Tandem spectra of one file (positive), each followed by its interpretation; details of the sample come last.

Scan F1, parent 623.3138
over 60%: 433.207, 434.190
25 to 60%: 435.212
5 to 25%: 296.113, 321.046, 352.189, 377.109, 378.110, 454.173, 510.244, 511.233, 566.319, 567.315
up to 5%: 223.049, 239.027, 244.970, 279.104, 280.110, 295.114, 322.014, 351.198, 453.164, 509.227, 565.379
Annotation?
Ion formula probably C33H51O7P2+. What was isolated is the M+2 isotope of that ion. RT 30.3 min.

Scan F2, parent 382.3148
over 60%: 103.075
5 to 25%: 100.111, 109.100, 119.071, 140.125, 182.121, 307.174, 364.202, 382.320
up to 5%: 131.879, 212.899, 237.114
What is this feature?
Small ions: 119.071 C5H11O3+, 109.100 C8H13+, 103.075 C5H11O2+, 100.111 C6H14N+. RT 29.7 min.

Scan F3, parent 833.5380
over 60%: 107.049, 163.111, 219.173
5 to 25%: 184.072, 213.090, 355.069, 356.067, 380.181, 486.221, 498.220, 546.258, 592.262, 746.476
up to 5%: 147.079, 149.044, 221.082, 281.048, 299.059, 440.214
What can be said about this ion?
Small ions: 163.111 C11H15O+, 107.049 C7H7O+. RT 28.7 min.

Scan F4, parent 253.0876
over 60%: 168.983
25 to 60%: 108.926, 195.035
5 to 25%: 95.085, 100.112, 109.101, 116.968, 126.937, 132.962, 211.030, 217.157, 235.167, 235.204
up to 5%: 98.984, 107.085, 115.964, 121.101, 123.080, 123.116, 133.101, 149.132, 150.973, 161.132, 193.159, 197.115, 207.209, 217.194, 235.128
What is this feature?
Small ions: 109.101 C8H13+, 95.085 C7H11+. RT 28.4 min.

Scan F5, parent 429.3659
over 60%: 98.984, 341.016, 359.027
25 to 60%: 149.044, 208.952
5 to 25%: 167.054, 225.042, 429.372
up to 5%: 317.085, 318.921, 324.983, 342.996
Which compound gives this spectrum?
Reads as siloxane background ion. Estimated probability 0.95. RT 28.6 min.

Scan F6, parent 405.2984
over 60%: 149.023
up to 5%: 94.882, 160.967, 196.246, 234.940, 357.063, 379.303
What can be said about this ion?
Candidate ion formulas, none certain: C25H41O4+ 0.37. RT 30.1 min.

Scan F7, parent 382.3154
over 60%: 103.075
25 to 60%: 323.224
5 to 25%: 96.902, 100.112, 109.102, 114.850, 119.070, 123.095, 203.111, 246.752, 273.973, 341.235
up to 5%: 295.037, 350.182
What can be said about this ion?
Small ions: 119.070 C5H11O3+, 103.075 C5H11O2+, 100.112 C6H14N+. RT 28.1 min.

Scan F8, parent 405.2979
over 60%: 149.023 [C8H5O3+]
5 to 25%: 118.908, 231.959, 240.738
Annotation?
Ion formula probably C25H41O4+. Likely class: Benzene and substituted derivatives. Estimated probability 0.64. RT 29.2 min.
Possible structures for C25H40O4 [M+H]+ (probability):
- 2-(5-ethyl-13-methyltetradecan-7-yl)oxycarbonylbenzoic acid, CCCCC(CC)CC(CCCCCC(C)C)OC(=O)c1ccccc1C(=O)O 12%
- 2-(3,14-dimethylpentadecan-4-yloxycarbonyl)benzoic acid, CCC(C)C(CCCCCCCCCC(C)C)OC(=O)c1ccccc1C(=O)O 6%
- 2-(3-methylhexadecan-4-yloxycarbonyl)benzoic acid, CCCCCCCCCCCCC(OC(=O)c1ccccc1C(=O)O)C(C)CC 4%
- 2-(5-ethyl-13-methyltetradecan-6-yl)oxycarbonylbenzoic acid, CCCCC(CC)C(CCCCCCC(C)C)OC(=O)c1ccccc1C(=O)O 3%
- 2-(2,14-dimethylpentadecan-8-yloxycarbonyl)benzoic acid, CC(C)CCCCCC(CCCCCC(C)C)OC(=O)c1ccccc1C(=O)O 3%
- something else 72%

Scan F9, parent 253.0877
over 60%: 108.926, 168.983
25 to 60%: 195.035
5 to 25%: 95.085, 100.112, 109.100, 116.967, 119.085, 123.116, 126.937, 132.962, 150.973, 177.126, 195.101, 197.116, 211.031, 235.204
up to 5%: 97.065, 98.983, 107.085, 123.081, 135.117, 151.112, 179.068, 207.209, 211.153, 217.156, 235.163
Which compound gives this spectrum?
Small ions: 123.116 C9H15+, 119.085 C9H11+, 109.100 C8H13+, 95.085 C7H11+. RT 29.5 min.

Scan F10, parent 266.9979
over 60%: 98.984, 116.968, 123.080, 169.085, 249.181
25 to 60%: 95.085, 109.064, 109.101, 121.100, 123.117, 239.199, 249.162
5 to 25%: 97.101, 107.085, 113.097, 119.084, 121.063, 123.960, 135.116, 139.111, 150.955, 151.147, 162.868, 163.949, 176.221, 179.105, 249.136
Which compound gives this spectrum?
No confident match or formula. RT 29.7 min.

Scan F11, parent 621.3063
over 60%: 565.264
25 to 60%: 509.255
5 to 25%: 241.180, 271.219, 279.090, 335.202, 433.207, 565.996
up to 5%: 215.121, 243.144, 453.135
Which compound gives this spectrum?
Ion formula C33H51O7P2+; adduct and structure open. This scan alone may not settle the call. RT 30.2 min.

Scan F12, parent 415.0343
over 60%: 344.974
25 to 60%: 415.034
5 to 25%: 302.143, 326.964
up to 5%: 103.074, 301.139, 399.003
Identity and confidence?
Reads as inorganic or metal-containing ion. Estimated probability 0.80. RT 29.1 min.

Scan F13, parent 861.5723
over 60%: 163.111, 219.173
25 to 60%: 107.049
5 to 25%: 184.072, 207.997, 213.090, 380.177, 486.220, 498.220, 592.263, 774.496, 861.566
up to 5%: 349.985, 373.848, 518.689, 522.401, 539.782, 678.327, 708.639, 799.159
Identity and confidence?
Small ions: 163.111 C11H15O+, 107.049 C7H7O+. RT 28.7 min.

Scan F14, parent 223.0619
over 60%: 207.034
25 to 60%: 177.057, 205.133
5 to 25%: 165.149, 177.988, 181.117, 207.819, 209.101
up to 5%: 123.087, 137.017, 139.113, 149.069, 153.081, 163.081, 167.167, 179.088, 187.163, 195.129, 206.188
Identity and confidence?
Reads as siloxane background ion. This scan alone may not settle the call. Estimated probability 0.93. RT 29.5 min.

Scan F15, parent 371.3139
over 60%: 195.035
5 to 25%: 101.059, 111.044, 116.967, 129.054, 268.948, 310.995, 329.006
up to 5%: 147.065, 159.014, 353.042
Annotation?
Ion formula C22H43O4+; adduct and structure open. Much of the strong signal is not assigned to this ion. RT 28.3 min.

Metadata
Source: Mus musculus
MS platform: LTQ Orbitrap Velos Pro
Sample metadata: material: lung; method: lipidomics LC-MS/MS positive mode, LTQ Orbitrap Velos Pro; treatment: mock inoculation (PBS); time: 7 days
Study: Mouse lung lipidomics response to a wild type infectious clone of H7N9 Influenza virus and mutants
Keywords: omics, lipidomics, H7N9
Accession: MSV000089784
